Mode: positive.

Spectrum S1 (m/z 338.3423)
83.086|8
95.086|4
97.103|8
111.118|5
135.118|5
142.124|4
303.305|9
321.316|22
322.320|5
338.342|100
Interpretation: Composition C22H44NO+; not identified further. Retention time: 8.7 min.
Assigned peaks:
  83.086: C6H11+
  95.086: C7H11+
  97.103: C7H13+
  111.118: C8H15+
  135.118: C10H15+
  142.124: C8H16NO+ (loss of C14H28)
  338.342: C22H44NO+ precursor

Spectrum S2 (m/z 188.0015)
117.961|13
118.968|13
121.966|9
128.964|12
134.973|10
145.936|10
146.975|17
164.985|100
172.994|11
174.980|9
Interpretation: Reads as inorganic or metal-containing ion. Retention time: 8.8 min.

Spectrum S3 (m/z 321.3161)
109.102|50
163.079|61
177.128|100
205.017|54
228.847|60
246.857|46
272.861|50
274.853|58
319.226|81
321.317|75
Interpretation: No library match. Formula: undetermined. Retention time: 8.8 min.

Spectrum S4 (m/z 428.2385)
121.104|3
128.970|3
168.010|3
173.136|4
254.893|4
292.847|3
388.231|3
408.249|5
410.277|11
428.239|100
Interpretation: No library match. Formula: undetermined. Retention time: 8.7 min.

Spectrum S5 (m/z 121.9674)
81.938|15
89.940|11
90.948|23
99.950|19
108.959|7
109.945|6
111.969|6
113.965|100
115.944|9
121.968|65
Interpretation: Reads as inorganic or metal-containing ion. Retention time: 8.5 min.

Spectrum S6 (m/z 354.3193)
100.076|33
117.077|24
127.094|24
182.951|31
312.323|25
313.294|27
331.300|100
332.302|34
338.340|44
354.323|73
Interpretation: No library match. Formula: undetermined. Retention time: 8.6 min.

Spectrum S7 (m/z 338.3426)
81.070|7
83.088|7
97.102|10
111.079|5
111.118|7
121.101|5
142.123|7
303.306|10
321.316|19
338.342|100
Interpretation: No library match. Formula: undetermined. Retention time: 8.6 min.

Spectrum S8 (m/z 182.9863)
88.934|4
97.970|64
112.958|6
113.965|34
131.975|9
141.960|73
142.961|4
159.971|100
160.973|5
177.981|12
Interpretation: Reads as inorganic or metal-containing ion. Retention time: 8.7 min.

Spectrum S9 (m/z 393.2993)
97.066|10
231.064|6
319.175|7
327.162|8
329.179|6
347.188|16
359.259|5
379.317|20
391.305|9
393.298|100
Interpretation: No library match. Formula: undetermined. Retention time: 8.8 min.

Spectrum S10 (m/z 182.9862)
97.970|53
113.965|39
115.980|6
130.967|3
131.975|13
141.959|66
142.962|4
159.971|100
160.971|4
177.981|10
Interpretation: Reads as inorganic or metal-containing ion. Retention time: 8.7 min.

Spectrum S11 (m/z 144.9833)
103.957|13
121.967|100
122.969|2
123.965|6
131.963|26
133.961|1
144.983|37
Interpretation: Reads as chromium adduct ion (CrC2H7NO3+). A better scan would help confirm this. Retention time: 8.5 min.

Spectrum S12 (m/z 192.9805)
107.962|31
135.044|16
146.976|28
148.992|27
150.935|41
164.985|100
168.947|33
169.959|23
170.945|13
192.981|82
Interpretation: Reads as inorganic or metal-containing ion. Retention time: 8.6 min.

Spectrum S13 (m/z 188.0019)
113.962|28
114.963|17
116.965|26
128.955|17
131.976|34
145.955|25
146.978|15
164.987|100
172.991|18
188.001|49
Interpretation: Reads as inorganic or metal-containing ion. Retention time: 8.6 min.

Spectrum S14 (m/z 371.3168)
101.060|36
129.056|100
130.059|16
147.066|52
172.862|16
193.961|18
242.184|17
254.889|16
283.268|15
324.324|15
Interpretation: Best ion formula, uncertain: C22H43O4+. Retention time: 8.8 min.

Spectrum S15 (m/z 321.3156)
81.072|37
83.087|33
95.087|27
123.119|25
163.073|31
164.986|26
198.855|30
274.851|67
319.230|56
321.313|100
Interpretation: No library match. Formula: undetermined. Retention time: 8.7 min.

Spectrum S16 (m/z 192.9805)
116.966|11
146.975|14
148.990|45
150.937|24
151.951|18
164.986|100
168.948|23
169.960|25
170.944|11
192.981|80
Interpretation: Reads as inorganic or metal-containing ion. Retention time: 8.6 min.

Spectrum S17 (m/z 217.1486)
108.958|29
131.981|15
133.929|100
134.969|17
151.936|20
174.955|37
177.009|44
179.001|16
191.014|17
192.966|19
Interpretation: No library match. Formula: undetermined. Retention time: 8.6 min.

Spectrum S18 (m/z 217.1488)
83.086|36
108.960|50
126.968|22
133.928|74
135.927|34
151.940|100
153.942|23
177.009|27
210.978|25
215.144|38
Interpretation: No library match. Formula: undetermined. Retention time: 8.7 min.

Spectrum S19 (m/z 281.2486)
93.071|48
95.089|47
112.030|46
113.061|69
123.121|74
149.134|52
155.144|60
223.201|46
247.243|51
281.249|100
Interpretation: Best ion formula, uncertain: C18H33O2+. Much of the strong signal is not assigned to this ion. Retention time: 8.6 min.

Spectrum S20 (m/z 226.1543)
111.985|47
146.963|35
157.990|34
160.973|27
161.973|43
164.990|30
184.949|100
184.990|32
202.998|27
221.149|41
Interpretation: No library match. Formula: undetermined. Retention time: 8.8 min.

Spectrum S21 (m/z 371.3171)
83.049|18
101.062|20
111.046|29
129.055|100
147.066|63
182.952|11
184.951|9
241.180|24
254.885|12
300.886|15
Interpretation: Best ion formula, uncertain: C22H43O4+. Retention time: 8.8 min.
Assigned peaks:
  83.049: C5H7O+
  101.062: C5H9O2+
  111.046: C6H7O2+
  129.055: C6H9O3+
  147.066: C6H11O4+

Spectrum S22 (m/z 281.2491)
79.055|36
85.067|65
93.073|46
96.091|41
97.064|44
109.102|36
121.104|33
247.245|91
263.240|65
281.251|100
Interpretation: Best ion formula, uncertain: C18H33O2+. A better scan would help confirm this. Much of the strong signal is not assigned to this ion. Retention time: 8.5 min.

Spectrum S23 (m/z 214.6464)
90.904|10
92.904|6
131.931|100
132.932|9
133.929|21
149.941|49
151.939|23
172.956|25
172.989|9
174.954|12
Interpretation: Reads as inorganic or metal-containing ion. Retention time: 8.8 min.

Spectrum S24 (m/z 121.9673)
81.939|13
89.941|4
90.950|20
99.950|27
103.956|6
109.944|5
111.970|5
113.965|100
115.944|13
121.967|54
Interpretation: Reads as inorganic or metal-containing ion. Retention time: 8.6 min.

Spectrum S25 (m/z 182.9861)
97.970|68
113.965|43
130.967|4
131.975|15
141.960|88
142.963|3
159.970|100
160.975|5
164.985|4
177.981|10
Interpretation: Reads as inorganic or metal-containing ion. Retention time: 8.6 min.

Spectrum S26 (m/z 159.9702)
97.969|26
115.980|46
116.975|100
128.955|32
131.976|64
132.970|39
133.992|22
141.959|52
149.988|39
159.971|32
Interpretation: Reads as inorganic or metal-containing ion. Retention time: 8.8 min.

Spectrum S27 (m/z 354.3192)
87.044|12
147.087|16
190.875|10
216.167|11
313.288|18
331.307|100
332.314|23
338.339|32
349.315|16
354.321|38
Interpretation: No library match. Formula: undetermined. Retention time: 8.6 min.

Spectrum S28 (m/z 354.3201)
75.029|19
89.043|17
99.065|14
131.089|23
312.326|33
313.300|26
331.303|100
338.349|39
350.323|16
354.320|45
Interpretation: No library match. Formula: undetermined. Retention time: 8.6 min.

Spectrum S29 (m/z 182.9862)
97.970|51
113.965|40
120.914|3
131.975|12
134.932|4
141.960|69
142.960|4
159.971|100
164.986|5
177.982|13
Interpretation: Reads as inorganic or metal-containing ion. Retention time: 8.6 min.

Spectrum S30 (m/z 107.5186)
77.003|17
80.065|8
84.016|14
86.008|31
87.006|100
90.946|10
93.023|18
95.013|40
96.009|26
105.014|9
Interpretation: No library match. Formula: undetermined. Retention time: 8.6 min.

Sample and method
MS platform: maXis 4G
Study design: Plasma from portal vein and peripheral blood of germ-free and specific-pathogen-free mice was profiled to see how the gut microbiota shapes circulating metabolites such as bile acids. Each sample was run undiluted and at 10x dilution.
Run type: blank
Data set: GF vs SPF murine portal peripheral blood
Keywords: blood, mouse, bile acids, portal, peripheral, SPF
